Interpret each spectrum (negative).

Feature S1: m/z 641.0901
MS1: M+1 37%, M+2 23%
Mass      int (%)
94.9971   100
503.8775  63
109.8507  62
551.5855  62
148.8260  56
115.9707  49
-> Reads as inorganic or metal-containing ion. RT 0.1 min. Collision energy 30.

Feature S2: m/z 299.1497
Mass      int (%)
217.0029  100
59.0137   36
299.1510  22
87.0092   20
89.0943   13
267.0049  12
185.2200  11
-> Best ion formula, uncertain: C15H23O6-. Another ion of the same compound would help confirm this. Some main peaks are unassigned, so the spectrum may be mixed. The spectrum may be mixed. RT 0.2 min. Collision energy 30.

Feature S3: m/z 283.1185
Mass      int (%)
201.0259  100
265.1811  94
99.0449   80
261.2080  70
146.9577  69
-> Ion formula C14H19O6-; adduct and structure open. A better scan would help confirm this. The spectrum may be mixed. RT 0.1 min. Collision energy 30.

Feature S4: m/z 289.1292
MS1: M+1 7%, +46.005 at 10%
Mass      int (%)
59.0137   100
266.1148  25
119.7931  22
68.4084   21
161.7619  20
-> Ion formula C13H21O7-; adduct and structure open. A better scan would help confirm this. RT 0.0 min. Collision energy 30.
Peaks:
59.0137 = C2H3O2-

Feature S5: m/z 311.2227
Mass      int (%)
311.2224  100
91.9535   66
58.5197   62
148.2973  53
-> Best ion formula, uncertain: C18H31O4-. A better scan would help confirm this. The spectrum may be mixed. RT 0.1 min. Collision energy 30.

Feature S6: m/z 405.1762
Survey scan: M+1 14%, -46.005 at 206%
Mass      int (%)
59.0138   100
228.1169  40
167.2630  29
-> Ion formula C18H29O10-; adduct and structure open. Another ion of the same compound would help confirm this. RT 0.2 min. Collision energy 30.
Peaks:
59.0138 = C2H3O2-

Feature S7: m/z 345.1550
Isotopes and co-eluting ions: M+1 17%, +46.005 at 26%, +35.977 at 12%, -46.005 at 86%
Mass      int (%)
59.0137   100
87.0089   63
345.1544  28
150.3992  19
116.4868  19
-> Ion formula C16H25O8-; adduct and structure open. A better scan would help confirm this. RT 0.4 min. Collision energy 30.
Peaks:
345.1544 = C16H25O8- (precursor)
87.0089 = C3H3O3-
59.0137 = C2H3O2-

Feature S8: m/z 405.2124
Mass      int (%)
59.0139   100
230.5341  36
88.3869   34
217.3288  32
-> Best ion formula, uncertain: C19H33O9-. Another ion of the same compound would help confirm this. Some main peaks are unassigned, so the spectrum may be mixed. The spectrum may be mixed. RT 0.2 min. Collision energy 30.

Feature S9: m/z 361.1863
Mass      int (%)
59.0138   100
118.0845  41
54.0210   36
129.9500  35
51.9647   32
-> Best ion formula, uncertain: C17H29O8-. The spectrum may be mixed. RT 0.4 min. Collision energy 30.

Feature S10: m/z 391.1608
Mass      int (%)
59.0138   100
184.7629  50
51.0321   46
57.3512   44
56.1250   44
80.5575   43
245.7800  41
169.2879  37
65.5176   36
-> Best ion formula, uncertain: C17H27O10-. Another ion of the same compound would help confirm this. Some main peaks are unassigned, so the spectrum may be mixed. The spectrum may be mixed. RT 0.1 min. Collision energy 30.

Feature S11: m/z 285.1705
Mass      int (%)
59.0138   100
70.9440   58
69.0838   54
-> Best ion formula, uncertain: C15H25O5-. The spectrum may be mixed. RT 0.2 min. Collision energy 30.

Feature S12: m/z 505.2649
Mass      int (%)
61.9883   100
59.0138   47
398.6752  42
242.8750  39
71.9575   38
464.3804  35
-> Best ion formula, uncertain: C24H41O11-. Another ion of the same compound would help confirm this. Some main peaks are unassigned, so the spectrum may be mixed. The spectrum may be mixed. RT 0.3 min. Collision energy 30.

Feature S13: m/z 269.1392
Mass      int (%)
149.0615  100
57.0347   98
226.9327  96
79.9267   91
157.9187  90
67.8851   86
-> Best ion formula, uncertain: C14H21O5-. The spectrum may be mixed. RT 0.2 min. Collision energy 30.

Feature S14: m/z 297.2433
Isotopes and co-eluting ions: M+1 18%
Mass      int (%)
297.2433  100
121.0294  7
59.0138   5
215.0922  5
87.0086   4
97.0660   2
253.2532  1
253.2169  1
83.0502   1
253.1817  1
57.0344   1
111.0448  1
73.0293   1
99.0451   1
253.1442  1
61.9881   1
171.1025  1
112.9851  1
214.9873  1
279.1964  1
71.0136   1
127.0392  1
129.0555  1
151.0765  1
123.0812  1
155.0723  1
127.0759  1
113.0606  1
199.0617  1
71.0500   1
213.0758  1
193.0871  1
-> Ion formula C18H33O3-; adduct and structure open. RT 0.2 min. Collision energy 30.
Peaks:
297.2433 = C18H33O3- (precursor)
253.2532 = C17H33O- (CO2 lost)
253.2169 = C16H29O2- (C2H4O lost)
253.1817 = C15H25O3- (C3H8 lost)
171.1025 = C9H15O3- (C9H18 lost)
151.0765 = C9H11O2- (C9H22O lost)
129.0555 = C6H9O3- (C12H24 lost)
127.0759 = C7H11O2- (C11H22O lost)
127.0392 = C6H7O3- (C12H26 lost)
123.0812 = C8H11O- (C10H22O2 lost)
113.0606 = C6H9O2- (C12H24O lost)
111.0448 = C6H7O2- (C12H26O lost)
99.0451 = C5H7O2- (C13H26O lost)
97.0660 = C6H9O-
87.0086 = C3H3O3-
83.0502 = C5H7O-
73.0293 = C3H5O2-
71.0500 = C4H7O-
71.0136 = C3H3O2-
59.0138 = C2H3O2-
57.0344 = C3H5O-

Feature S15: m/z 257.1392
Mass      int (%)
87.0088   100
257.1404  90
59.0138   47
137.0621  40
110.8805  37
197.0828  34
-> Best ion formula, uncertain: C13H21O5-. The spectrum may be mixed. RT 0.0 min. Collision energy 30.
Peaks:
257.1404 = C13H21O5- (precursor)
197.0828 = C10H13O4- (C3H8O lost)
87.0088 = C3H3O3- (C10H18O2 lost)
59.0138 = C2H3O2- (C11H18O3 lost)

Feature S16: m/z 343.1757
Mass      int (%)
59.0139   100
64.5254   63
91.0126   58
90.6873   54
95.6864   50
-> Ion formula C17H27O7-; adduct and structure open. A better scan would help confirm this. Some main peaks are unassigned, so the spectrum may be mixed. The spectrum may be mixed. RT 0.1 min. Collision energy 30.

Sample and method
Species: Caenorhabditis elegans
MS platform: Thermo Orbitrap ID-X Tribrid
Medium: NGM plates with OP50, 51 mM NaCl
Genotype: wild type
Material: whole worms (day 1 adults)
Method: negative mode lipidomics, C18
Time: day 1 adult
Run details: sample source: C.Elegans tissue
Title: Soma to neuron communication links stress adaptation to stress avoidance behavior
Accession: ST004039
